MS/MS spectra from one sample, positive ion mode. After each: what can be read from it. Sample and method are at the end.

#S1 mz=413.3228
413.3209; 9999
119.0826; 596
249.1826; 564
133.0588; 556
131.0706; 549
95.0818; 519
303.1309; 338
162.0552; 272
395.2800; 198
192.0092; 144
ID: Composition C24H45O5+; not identified further. A better scan would help confirm this. RT 2.9 min.

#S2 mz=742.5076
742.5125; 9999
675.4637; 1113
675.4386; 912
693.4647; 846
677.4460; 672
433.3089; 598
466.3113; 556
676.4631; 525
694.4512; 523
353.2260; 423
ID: Best ion formula, uncertain: C40H72NO11+. A better scan would help confirm this. RT 2.9 min.
Annotated peaks: m/z 742.5125 C40H72NO11+ (precursor); m/z 694.4512 C38H64NO10+ loss of C2H8O; m/z 676.4631 C35H66NO11+ loss of C5H6; m/z 675.4637 C36H67O11+ loss of C4H5N; m/z 675.4386 C39H63O9+ loss of CH9NO2; m/z 353.2260 C27H29+

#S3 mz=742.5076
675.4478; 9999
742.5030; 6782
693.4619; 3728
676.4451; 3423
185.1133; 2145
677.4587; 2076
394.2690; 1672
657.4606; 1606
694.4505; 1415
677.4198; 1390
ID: Best ion formula, uncertain: C40H72NO11+. RT 2.9 min.
Annotated peaks: m/z 742.5030 C40H72NO11+ (precursor); m/z 694.4505 C38H64NO10+ loss of C2H8O; m/z 693.4619 C39H65O10+ loss of CH7NO; m/z 677.4587 C39H65O9+ loss of CH7NO2; m/z 676.4451 C38H62NO9+ loss of C2H10O2; m/z 675.4478 C39H63O9+ loss of CH9NO2; m/z 657.4606 C36H65O10+ loss of C4H7NO

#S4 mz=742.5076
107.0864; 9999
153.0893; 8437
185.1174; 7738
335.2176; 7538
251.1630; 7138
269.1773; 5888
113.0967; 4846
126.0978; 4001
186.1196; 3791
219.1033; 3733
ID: Best ion formula, uncertain: C40H72NO11+. RT 2.9 min.
Annotated peaks: m/z 335.2176 C20H31O4+; m/z 251.1630 C15H23O3+; m/z 185.1174 C10H17O3+; m/z 153.0893 C9H13O2+; m/z 113.0967 C7H13O+; m/z 107.0864 C8H11+

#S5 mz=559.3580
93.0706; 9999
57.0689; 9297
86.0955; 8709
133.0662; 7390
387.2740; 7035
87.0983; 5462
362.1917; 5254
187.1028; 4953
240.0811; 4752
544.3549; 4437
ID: By mass alone: 93.0706 C7H9+, 86.0955 C5H12N+, 57.0689 C4H9+. Commonly read as 86.0955 (leucine or isoleucine immonium), though other structures fit. RT 2.9 min.

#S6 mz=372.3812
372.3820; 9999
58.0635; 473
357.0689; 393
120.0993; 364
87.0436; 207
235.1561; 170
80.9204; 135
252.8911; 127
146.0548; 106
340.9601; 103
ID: Composition C23H50NO2+; not identified further. A better scan would help confirm this. RT 2.9 min.

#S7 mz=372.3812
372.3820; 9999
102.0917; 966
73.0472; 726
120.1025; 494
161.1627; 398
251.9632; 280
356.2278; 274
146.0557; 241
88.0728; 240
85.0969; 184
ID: Composition C23H50NO2+; not identified further. A better scan would help confirm this. RT 2.9 min.

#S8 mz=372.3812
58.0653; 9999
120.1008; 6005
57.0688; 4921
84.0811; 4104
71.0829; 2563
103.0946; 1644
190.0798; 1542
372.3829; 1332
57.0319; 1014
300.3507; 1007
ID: By mass alone: 120.1008 C5H14NO2+, 84.0811 C5H10N+, 58.0653 C3H8N+, 57.0688 C4H9+, 57.0319 C3H5O+. Commonly read as 84.0811 (lysine or pipecolate immonium), though other structures fit. Candidate ion formulas, none certain: C23H50NO2+ (score 0.44, explains 47%). RT 2.9 min.

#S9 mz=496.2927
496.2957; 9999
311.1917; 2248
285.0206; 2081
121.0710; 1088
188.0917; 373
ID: Best ion formula, uncertain: C28H44NNaO3P+. This ion alone may not settle the call. RT 3.0 min.

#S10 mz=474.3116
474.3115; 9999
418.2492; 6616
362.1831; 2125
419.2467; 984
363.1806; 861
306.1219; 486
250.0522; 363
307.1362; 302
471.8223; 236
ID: C28H45NO3P+; most likely C28H44NO3P as [M+H]+. No structure assigned. A better scan would help confirm this. RT 3.0 min.
Annotated peaks: m/z 474.3115 C28H45NO3P+ (precursor); m/z 418.2492 C24H37NO3P+ loss of C4H8; m/z 362.1831 C20H29NO3P+; m/z 306.1219 C16H21NO3P+
Chance of each structure for C28H44NO3P [M+H]+: CC(C)(C)c1ccc(OP(N)(=O)Oc2ccc(C(C)(C)C)cc2C(C)(C)C)c(C(C)(C)C)c1 (in silico) 13%; something else 87%

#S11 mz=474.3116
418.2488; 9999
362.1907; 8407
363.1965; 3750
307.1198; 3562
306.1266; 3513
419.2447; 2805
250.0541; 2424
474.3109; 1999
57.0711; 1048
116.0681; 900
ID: Best ion formula, uncertain: C28H45NO3P+. RT 3.0 min.
Annotated peaks: m/z 474.3109 C28H45NO3P+ (precursor); m/z 418.2488 C24H37NO3P+ loss of C4H8; m/z 306.1266 C16H21NO3P+; m/z 57.0711 C4H9+
Chance of each structure for C28H44NO3P [M+H]+: CC(C)(C)c1ccc(OP(N)(=O)Oc2ccc(C(C)(C)C)cc2C(C)(C)C)c(C(C)(C)C)c1 (in silico) 13%; something else 87%

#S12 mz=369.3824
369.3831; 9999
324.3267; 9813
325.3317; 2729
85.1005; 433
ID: [M+H]+ of C23H48N2O; probably Stearamidopropyl dimethylamine, CCCCCCCCCCCCCCCCCC(=O)NCCCN(C)C or a near isomer. RT 3.0 min.
Annotated peaks: m/z 369.3831 C23H49N2O+ (precursor); m/z 324.3267 C21H42NO+ loss of C2H7N; m/z 85.1005 C6H13+
Chance of each structure for C23H48N2O [M+H]+: Stearamidopropyl dimethylamine, CCCCCCCCCCCCCCCCCC(=O)NCCCN(C)C 80%; something else 20%

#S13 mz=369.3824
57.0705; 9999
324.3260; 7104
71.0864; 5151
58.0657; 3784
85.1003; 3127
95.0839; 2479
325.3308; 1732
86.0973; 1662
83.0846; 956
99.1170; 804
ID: C23H49N2O+; most likely C23H48N2O as [M+H]+. No structure assigned. A better scan would help confirm this. RT 3.0 min.
Annotated peaks: m/z 324.3260 C21H42NO+ loss of C2H7N; m/z 99.1170 C7H15+; m/z 95.0839 C7H11+; m/z 86.0973 C5H12N+; m/z 85.1003 C6H13+; m/z 83.0846 C6H11+; m/z 71.0864 C5H11+; m/z 58.0657 C3H8N+; m/z 57.0705 C4H9+
Chance of each structure for C23H48N2O [M+H]+: Stearamidopropyl dimethylamine, CCCCCCCCCCCCCCCCCC(=O)NCCCN(C)C 44%; N-[3-(dimethylamino)propyl]-16-methylheptadecanamide, CC(C)CCCCCCCCCCCCCCC(=O)NCCCN(C)C 24%; something else 32%

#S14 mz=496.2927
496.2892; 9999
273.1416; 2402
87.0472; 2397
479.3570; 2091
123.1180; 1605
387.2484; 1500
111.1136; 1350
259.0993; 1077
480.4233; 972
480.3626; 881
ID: Best ion formula, uncertain: C28H44NNaO3P+. This ion alone may not settle the call. RT 3.0 min.

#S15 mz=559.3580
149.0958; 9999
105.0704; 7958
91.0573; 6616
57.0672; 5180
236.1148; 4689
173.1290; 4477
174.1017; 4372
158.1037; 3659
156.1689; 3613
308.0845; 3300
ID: By mass alone: 105.0704 C8H9+. RT 3.0 min.

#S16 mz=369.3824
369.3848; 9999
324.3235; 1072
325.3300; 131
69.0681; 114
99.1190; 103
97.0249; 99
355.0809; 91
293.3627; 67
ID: C23H49N2O+; most likely C23H48N2O as [M+H]+. No structure assigned. RT 3.0 min.
Annotated peaks: m/z 369.3848 C23H49N2O+ (precursor); m/z 324.3235 C21H42NO+ loss of C2H7N; m/z 69.0681 C5H9+
Chance of each structure for C23H48N2O [M+H]+: Stearamidopropyl dimethylamine, CCCCCCCCCCCCCCCCCC(=O)NCCCN(C)C 49%; N-[3-(dimethylamino)propyl]-16-methylheptadecanamide, CC(C)CCCCCCCCCCCCCCC(=O)NCCCN(C)C 13%; N-[1-(dimethylamino)propan-2-yl]octadecanamide, CCCCCCCCCCCCCCCCCC(=O)NC(C)CN(C)C 5%; something else 33%

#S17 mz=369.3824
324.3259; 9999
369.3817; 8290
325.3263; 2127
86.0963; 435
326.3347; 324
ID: [M+H]+ of C23H48N2O; probably Stearamidopropyl dimethylamine, CCCCCCCCCCCCCCCCCC(=O)NCCCN(C)C or a near isomer. Class: Fatty Acyls. RT 3.1 min.
Annotated peaks: m/z 369.3817 C23H49N2O+ (precursor); m/z 324.3259 C21H42NO+ loss of C2H7N; m/z 86.0963 C5H12N+
Chance of each structure for C23H48N2O [M+H]+: Stearamidopropyl dimethylamine, CCCCCCCCCCCCCCCCCC(=O)NCCCN(C)C 78%; N-[3-(dimethylamino)propyl]-16-methylheptadecanamide, CC(C)CCCCCCCCCCCCCCC(=O)NCCCN(C)C 3%; something else 19%

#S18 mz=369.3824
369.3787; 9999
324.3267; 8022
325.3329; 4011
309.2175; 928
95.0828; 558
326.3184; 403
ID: C23H49N2O+; most likely C23H48N2O as [M+H]+. No structure assigned. RT 3.1 min.
Annotated peaks: m/z 369.3787 C23H49N2O+ (precursor); m/z 324.3267 C21H42NO+ loss of C2H7N
Chance of each structure for C23H48N2O [M+H]+: Stearamidopropyl dimethylamine, CCCCCCCCCCCCCCCCCC(=O)NCCCN(C)C 41%; N-[3-(dimethylamino)propyl]-16-methylheptadecanamide, CC(C)CCCCCCCCCCCCCCC(=O)NCCCN(C)C 18%; N-[1-(dimethylamino)propan-2-yl]octadecanamide, CCCCCCCCCCCCCCCCCC(=O)NC(C)CN(C)C 11%; N-[3-(ethylamino)propyl]octadecanamide, CCCCCCCCCCCCCCCCCC(=O)NCCCNCC 3%; something else 27%

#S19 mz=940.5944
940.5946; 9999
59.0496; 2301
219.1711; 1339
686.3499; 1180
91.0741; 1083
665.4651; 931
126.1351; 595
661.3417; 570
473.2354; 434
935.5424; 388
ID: By mass alone: 91.0741 C4H11O2+, 59.0496 C3H7O+. RT 3.2 min.

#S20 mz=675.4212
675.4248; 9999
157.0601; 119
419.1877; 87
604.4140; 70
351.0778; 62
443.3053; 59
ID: Best ion formula, uncertain: C40H60NaO7+. A better scan would help confirm this. RT 3.2 min.

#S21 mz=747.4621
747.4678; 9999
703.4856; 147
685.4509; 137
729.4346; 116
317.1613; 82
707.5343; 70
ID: Composition C40H68NaO11+; not identified further. A better scan would help confirm this. RT 3.2 min.

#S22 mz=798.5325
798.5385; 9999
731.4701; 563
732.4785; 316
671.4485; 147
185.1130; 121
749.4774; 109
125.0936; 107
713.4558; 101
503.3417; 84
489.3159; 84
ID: [M+NH4]+ of C43H72O12; a weak lead is COC(=O)C(C)C1OC(CC2CC(OC)C(C)C3(O2)OC(C)(C2CCC(C)(C4OC(C5OC(O)(COC(C)=O)C(C)CC5C)CC4C)O2)CC3C)CCC1C or something close to it. A better scan would help confirm this. RT 3.2 min.
Annotated peaks: m/z 798.5385 C43H76NO12+ (precursor); m/z 749.4774 C42H69O11+ loss of CH7NO; m/z 731.4701 C42H67O10+ loss of CH9NO2; m/z 713.4558 C42H65O9+ loss of CH11NO3; m/z 671.4485 C40H63O8+; m/z 489.3159 C29H45O6+
Chance of each structure for C43H72O12 [M+NH4]+: COC(=O)C(C)C1OC(CC2CC(OC)C(C)C3(O2)OC(C)(C2CCC(C)(C4OC(C5OC(O)(COC(C)=O)C(C)CC5C)CC4C)O2)CC3C)CCC1C 28%; something else 72%

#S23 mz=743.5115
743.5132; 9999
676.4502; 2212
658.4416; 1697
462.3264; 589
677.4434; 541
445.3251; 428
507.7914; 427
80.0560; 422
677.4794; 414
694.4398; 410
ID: Best ion formula, uncertain: C40H72NO11+. What was isolated is the M+1 isotope of that ion. RT 3.2 min.

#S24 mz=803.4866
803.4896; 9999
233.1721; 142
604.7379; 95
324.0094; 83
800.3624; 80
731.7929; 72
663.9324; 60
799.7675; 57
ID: Best ion formula, uncertain: C43H72NaO12+. This ion alone may not settle the call. RT 3.3 min.

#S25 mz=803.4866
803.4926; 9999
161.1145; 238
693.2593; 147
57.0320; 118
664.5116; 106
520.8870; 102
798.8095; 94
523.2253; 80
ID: Best ion formula, uncertain: C43H72NaO12+. This ion alone may not settle the call. RT 3.3 min.

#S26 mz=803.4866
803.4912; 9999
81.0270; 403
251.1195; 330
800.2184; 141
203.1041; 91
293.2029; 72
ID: Best ion formula, uncertain: C43H72NaO12+. This ion alone may not settle the call. RT 3.3 min.

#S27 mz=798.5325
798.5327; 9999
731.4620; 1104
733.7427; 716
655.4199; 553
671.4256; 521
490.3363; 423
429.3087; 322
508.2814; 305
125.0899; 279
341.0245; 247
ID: Best ion formula, uncertain: C43H76NO12+. A better scan would help confirm this. RT 3.3 min.

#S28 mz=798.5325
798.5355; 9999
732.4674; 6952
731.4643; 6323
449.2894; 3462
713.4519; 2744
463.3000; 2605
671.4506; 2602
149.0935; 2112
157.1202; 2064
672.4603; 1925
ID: Best ion formula, uncertain: C43H76NO12+. A better scan would help confirm this. RT 3.3 min.
Annotated peaks: m/z 798.5355 C43H76NO12+ (precursor); m/z 732.4674 C41H66NO10+ loss of C2H10O2; m/z 731.4643 C42H67O10+ loss of CH9NO2; m/z 713.4519 C38H65O12+ loss of C5H11N; m/z 672.4603 C36H66NO10+; m/z 671.4506 C40H63O8+; m/z 463.3000 C27H43O6+; m/z 449.2894 C26H41O6+; m/z 157.1202 C9H17O2+

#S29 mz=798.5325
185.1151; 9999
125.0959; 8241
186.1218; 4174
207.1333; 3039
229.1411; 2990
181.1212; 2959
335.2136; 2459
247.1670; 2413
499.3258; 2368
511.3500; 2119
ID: Composition C43H76NO12+; not identified further. A better scan would help confirm this. RT 3.3 min.
Annotated peaks: m/z 499.3258 C27H47O8+; m/z 247.1670 C16H23O2+; m/z 229.1411 C12H21O4+; m/z 185.1151 C10H17O3+; m/z 181.1212 C11H17O2+; m/z 125.0959 C8H13O+

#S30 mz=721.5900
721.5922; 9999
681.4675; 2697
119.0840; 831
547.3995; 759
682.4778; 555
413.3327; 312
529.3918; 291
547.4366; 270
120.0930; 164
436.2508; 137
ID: Best ion formula, uncertain: C51H77O2+. A better scan would help confirm this. RT 3.3 min.

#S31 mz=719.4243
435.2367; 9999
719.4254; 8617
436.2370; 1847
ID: Best ion formula, uncertain: C42H64KO7+. This ion alone may not settle the call. RT 3.3 min.
Annotated peaks: m/z 719.4254 C42H64KO7+ (precursor); m/z 435.2367 C24H35O7+

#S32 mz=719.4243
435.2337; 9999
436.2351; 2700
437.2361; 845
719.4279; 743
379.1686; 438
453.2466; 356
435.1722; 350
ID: Best ion formula, uncertain: C35H69KO10P+. This ion alone may not settle the call. RT 3.3 min.

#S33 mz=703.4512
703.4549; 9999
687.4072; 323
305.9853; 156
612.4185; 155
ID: Best ion formula, uncertain: C42H64NaO7+. A better scan would help confirm this. RT 3.4 min.

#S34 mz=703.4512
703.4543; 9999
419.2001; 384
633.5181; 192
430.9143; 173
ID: C42H64NaO7+; most likely C42H64O7 as [M+Na]+. No structure assigned. A better scan would help confirm this. RT 3.4 min.
Annotated peaks: m/z 703.4543 C42H64NaO7+ (precursor); m/z 419.2001 C21H32NaO7+
Chance of each structure for C42H64O7 [M+Na]+: CCCCCCCCCCCCCCCCCC(=O)OCC(O)C1OC(c2ccc(C)c(C)c2)OC2COC(c3ccc(C)c(C)c3)OC21 35%; something else 65%

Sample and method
Organism: Antarctic bacteria
MS platform: Agilent QTOF
Data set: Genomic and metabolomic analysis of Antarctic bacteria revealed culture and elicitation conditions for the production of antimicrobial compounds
Tags: Metabolome, Antarctic, Bacteria
Repository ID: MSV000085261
